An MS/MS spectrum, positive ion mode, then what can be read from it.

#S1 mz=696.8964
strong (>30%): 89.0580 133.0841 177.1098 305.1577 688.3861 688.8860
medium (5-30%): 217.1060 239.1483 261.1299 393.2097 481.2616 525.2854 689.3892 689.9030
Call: Fragments with one fitting formula: 89.0580 C4H9O2+. RT 238 s.

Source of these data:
Organism: Homo sapiens
Mass spectrometer: maXis
Preparation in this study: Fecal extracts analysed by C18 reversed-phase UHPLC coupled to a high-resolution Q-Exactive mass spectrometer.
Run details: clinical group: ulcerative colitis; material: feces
Data set: IBD Severity Part 2 Human Samples
